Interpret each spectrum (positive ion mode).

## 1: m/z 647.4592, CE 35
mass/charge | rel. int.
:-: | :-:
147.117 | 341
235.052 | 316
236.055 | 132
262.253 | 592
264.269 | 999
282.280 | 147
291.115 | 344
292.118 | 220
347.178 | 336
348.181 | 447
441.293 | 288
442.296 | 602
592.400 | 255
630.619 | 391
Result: Best ion formula, uncertain: C42H64O3P+. The call may need more than this one scan. Much of the strong signal is not assigned to this ion. RT = 10.0 min

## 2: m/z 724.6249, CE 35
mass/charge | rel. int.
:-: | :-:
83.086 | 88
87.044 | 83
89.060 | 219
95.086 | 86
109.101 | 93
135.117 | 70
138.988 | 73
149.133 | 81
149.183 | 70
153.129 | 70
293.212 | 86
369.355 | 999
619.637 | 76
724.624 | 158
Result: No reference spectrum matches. No confident formula. Fragments with one fitting formula: 135.117 C10H15+, 109.101 C8H13+, 95.086 C7H11+, 89.060 C4H9O2+, 87.044 C4H7O2+, 83.086 C6H11+. Commonly read as 89.060 (polyethylene glycol unit), though other structures fit. RT = 9.8 min

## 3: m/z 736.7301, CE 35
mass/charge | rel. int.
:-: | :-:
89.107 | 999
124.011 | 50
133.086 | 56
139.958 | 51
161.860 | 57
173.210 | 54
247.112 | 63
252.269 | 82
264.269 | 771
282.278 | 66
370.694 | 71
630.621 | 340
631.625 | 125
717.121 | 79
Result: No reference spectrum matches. No confident formula. Fragments with one fitting formula: 89.107 C4H13N2+. RT = 9.9 min

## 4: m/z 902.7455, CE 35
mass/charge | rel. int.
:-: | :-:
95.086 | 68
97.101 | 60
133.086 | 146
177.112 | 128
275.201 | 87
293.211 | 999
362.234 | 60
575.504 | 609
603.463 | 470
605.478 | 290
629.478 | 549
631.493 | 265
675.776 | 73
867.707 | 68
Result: Best ion formula, uncertain: C55H100NO8+. The spectrum may be mixed. RT = 9.6 min.
Peaks:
  m/z 95.086 C7H11+
  m/z 97.101 C7H13+
  m/z 275.201 C18H27O2+
  m/z 293.211 C18H29O3+
  m/z 575.504 C37H67O4+
  m/z 603.463 C37H63O6+
  m/z 605.478 C37H65O6+
  m/z 629.478 C39H65O6+
  m/z 631.493 C39H67O6+
  m/z 867.707 C55H95O7+ (loss of H2O + NH3)

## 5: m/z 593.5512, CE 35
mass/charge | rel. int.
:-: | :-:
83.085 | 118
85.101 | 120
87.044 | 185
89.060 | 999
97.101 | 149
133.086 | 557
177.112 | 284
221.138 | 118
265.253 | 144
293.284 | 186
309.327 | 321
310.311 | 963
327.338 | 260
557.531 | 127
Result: Best ion formula, uncertain: C38H73O4+. The spectrum may be mixed. RT = 9.6 min.
Peaks:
  m/z 83.085 C6H11+
  m/z 85.101 C6H13+
  m/z 87.044 C4H7O2+
  m/z 97.101 C7H13+
  m/z 265.253 C18H33O+
  m/z 293.284 C20H37O+

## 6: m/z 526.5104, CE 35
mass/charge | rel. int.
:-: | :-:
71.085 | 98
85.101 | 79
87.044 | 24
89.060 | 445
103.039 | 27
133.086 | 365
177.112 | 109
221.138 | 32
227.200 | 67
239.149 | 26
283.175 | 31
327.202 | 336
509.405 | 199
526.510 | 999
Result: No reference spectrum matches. No confident formula. Fragments with one fitting formula: 103.039 C4H7O3+, 89.060 C4H9O2+, 87.044 C4H7O2+, 85.101 C6H13+, 71.085 C5H11+. Commonly read as 89.060 (polyethylene glycol unit), though other structures fit. The spectrum may be mixed. RT = 9.7 min

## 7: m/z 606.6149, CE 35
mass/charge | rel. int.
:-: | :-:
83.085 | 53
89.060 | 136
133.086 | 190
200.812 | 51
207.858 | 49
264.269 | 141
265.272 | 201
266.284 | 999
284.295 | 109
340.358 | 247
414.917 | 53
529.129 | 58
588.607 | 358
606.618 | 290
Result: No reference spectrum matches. No confident formula. Fragments with one fitting formula: 89.060 C4H9O2+, 83.085 C6H11+. The spectrum may be mixed. RT = 9.9 min

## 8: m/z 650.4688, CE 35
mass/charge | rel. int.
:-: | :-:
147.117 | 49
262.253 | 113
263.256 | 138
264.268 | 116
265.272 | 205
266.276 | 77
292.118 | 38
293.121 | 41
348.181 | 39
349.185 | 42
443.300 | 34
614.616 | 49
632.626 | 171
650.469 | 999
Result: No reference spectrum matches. No confident formula. Fragments with one fitting formula: 147.117 C11H15+. RT = 10.0 min

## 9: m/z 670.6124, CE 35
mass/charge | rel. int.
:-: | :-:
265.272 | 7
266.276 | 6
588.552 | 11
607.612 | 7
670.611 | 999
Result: Best ion formula, uncertain: C42H81NNaO3+. This ion alone may not settle the call. RT = 9.9 min

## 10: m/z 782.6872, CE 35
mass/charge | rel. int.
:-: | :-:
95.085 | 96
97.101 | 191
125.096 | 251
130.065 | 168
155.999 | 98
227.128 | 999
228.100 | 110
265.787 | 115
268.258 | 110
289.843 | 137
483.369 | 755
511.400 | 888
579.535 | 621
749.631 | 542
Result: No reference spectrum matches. No confident formula. Fragments with one fitting formula: 130.065 C9H8N+, 125.096 C8H13O+, 97.101 C7H13+, 95.085 C7H11+. Commonly read as 130.065 (indole methylene), though other structures fit. RT = 9.7 min

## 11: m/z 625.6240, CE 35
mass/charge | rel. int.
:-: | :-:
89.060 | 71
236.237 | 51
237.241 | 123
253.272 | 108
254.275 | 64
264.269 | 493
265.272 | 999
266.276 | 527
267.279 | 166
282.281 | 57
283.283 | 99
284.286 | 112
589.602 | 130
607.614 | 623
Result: Best ion formula, uncertain: C39H81N2O3+. Much of the strong signal is not assigned to this ion. RT = 9.9 min

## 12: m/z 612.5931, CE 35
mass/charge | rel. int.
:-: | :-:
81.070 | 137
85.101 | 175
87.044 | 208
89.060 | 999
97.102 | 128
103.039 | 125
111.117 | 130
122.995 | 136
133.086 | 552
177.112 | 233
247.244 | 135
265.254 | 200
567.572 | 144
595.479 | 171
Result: Best ion formula, uncertain: C38H78NO4+. RT = 9.6 min.
Peaks:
  m/z 81.070 C6H9+
  m/z 85.101 C6H13+
  m/z 87.044 C4H7O2+
  m/z 97.102 C7H13+
  m/z 103.039 C4H7O3+
  m/z 111.117 C8H15+
  m/z 567.572 C37H75O3+ (loss of CH3NO)

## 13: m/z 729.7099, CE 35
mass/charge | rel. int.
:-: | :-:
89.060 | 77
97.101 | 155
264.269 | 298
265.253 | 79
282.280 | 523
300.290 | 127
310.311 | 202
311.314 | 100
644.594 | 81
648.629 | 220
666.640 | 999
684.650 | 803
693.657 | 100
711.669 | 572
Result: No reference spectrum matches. No confident formula. Losses from the precursor: C2H7N to 684.650. Fragments with one fitting formula: 97.101 C7H13+, 89.060 C4H9O2+. RT = 10.0 min

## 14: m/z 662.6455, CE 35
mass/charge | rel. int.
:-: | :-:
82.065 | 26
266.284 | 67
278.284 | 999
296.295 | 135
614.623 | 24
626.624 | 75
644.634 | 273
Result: A weak lead: Cer 43:2;O2, C43H83NO3, [M+H]+. RT = 10.0 min.
Peaks:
  m/z 266.284 C18H36N+
  m/z 278.284 C19H36N+
  m/z 296.295 C19H38NO+
  m/z 626.624 C43H80NO+ (loss of 2 H2O)
  m/z 644.634 C43H82NO2+ (loss of H2O)

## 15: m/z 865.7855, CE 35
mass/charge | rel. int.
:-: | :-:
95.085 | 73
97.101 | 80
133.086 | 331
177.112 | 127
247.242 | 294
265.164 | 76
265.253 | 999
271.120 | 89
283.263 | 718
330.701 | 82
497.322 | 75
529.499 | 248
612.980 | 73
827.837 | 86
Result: Best ion formula, uncertain: C54H105O7+. This ion alone may not settle the call. RT = 9.6 min.
Peaks:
  m/z 95.085 C7H11+
  m/z 97.101 C7H13+
  m/z 247.242 C18H31+
  m/z 265.164 C12H25O6+
  m/z 265.253 C18H33O+
  m/z 283.263 C18H35O2+

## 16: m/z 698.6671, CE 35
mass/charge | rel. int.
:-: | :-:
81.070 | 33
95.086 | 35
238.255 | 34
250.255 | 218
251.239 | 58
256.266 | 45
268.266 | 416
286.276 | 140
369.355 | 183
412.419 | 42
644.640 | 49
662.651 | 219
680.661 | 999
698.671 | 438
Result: Best ion formula, uncertain: C43H88NO5+. This scan alone may not settle the call. RT = 9.7 min

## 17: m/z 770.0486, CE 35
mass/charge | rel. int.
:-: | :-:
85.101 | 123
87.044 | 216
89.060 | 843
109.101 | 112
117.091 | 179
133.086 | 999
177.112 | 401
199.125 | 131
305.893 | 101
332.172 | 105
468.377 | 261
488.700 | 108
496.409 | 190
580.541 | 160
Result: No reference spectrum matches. No confident formula. Fragments with one fitting formula: 117.091 C6H13O2+, 109.101 C8H13+, 89.060 C4H9O2+, 87.044 C4H7O2+, 85.101 C6H13+. Commonly read as 89.060 (polyethylene glycol unit), though other structures fit. The spectrum may be mixed. RT = 10.0 min

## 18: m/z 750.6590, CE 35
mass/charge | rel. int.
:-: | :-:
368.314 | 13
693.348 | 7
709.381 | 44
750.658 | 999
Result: Best ion formula, uncertain: C44H89NNaO6+. This ion alone may not settle the call. RT = 10.0 min

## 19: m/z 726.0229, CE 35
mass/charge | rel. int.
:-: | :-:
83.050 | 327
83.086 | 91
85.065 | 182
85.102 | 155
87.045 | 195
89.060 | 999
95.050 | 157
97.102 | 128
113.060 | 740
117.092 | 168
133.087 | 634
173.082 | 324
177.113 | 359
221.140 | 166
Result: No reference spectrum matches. No confident formula. Fragments with one fitting formula: 173.082 C9H9N4+, 97.102 C7H13+, 89.060 C4H9O2+, 85.102 C6H13+, 85.065 C5H9O+, 83.086 C6H11+, 83.050 C5H7O+. Commonly read as 89.060 (polyethylene glycol unit), though other structures fit. The spectrum may be mixed. RT = 10.0 min

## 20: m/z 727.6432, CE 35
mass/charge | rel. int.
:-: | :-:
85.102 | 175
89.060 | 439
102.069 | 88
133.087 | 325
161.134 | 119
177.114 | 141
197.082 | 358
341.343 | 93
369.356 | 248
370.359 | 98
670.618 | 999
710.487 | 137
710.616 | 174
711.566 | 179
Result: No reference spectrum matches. No confident formula. Losses from the precursor: NH3 to 710.616. Fragments with one fitting formula: 89.060 C4H9O2+, 85.102 C6H13+. Commonly read as 89.060 (polyethylene glycol unit), though other structures fit. RT = 9.9 min

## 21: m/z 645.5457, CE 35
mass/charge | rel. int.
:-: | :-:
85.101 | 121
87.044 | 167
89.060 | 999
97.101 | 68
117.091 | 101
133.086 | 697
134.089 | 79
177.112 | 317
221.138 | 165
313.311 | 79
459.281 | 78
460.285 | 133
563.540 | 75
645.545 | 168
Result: Best ion formula, uncertain: C39H74NaO5+. RT = 9.8 min.
Peaks:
  m/z 85.101 C6H13+
  m/z 87.044 C4H7O2+
  m/z 97.101 C7H13+
  m/z 117.091 C6H13O2+
  m/z 313.311 C20H41O2+
  m/z 563.540 C37H71O3+ (loss of C2H3NaO2)
  m/z 645.545 precursor

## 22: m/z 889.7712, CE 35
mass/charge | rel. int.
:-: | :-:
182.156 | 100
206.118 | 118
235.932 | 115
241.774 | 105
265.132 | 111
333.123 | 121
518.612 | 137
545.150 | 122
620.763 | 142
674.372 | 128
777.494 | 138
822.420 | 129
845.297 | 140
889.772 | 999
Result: Best ion formula, uncertain: C55H102NO7+. What was isolated is the M+1 isotope of that ion. RT = 9.6 min

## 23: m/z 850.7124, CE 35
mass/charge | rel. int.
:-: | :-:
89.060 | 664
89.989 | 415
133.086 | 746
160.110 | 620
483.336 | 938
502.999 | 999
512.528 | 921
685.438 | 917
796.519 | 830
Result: Best ion formula, uncertain: C51H96NO8+. This scan alone may not settle the call. RT = 9.8 min

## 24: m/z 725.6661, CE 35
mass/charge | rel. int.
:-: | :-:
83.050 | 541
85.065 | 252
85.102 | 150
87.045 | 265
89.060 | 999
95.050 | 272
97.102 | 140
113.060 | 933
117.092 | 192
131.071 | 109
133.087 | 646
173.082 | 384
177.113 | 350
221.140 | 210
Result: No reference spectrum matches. No confident formula. Fragments with one fitting formula: 173.082 C9H9N4+, 97.102 C7H13+, 89.060 C4H9O2+, 87.045 C4H7O2+, 85.102 C6H13+, 83.050 C5H7O+. Commonly read as 89.060 (polyethylene glycol unit), though other structures fit. The spectrum may be mixed. RT = 10.0 min

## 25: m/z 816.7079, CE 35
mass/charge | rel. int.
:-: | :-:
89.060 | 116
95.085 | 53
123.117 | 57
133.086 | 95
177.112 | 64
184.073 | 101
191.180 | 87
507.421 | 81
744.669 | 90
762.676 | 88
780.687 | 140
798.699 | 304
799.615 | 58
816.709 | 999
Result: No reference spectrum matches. No confident formula. Losses from the precursor: 2 H2O to 780.687, 3 H2O to 762.676. Fragments with one fitting formula: 123.117 C9H15+, 95.085 C7H11+, 89.060 C4H9O2+. Commonly read as 89.060 (polyethylene glycol unit), though other structures fit. RT = 10.2 min

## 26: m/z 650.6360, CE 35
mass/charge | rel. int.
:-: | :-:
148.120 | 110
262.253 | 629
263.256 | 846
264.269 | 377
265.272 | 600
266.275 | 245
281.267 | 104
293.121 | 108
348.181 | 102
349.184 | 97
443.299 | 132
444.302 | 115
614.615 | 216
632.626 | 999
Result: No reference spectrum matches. No confident formula. Losses from the precursor: H2O to 632.626. The spectrum may be mixed. RT = 10.0 min

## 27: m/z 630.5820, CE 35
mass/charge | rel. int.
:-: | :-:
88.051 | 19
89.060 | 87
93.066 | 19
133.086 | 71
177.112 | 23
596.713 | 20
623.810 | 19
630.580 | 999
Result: A weak lead: Cer 39:1;O2, C39H77NO3, [M+Na]+. This ion alone may not settle the call. RT = 9.7 min

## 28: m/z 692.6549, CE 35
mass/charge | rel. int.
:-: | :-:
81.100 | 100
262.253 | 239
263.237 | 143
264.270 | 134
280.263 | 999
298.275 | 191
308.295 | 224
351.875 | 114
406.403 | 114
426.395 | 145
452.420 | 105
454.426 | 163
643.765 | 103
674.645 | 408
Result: Probably Cer 44:2;O3, C44H85NO4, as [M+H]+. RT = 9.8 min.
Peaks:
  m/z 262.253 C18H32N+
  m/z 263.237 C18H31O+
  m/z 280.263 C18H34NO+
  m/z 308.295 C20H38NO+
  m/z 406.403 C27H52NO+
  m/z 426.395 C26H52NO3+
  m/z 454.426 C28H56NO3+
  m/z 674.645 C44H84NO3+ (loss of H2O)

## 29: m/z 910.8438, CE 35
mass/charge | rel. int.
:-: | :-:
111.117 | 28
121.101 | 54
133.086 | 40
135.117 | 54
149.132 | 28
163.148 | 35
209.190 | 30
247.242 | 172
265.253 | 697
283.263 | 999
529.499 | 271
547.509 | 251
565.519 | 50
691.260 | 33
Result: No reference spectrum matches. No confident formula. Fragments with one fitting formula: 135.117 C10H15+, 121.101 C9H13+. RT = 9.6 min

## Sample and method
Organism: Homo sapiens
Instrument: Obitrap ID-X Tribrid
Decomposition stage: Skeletonised
Material: tibial bone
Time: 834 days post-mortem
Method: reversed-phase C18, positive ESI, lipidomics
Clinical group: deceased body donor
Title: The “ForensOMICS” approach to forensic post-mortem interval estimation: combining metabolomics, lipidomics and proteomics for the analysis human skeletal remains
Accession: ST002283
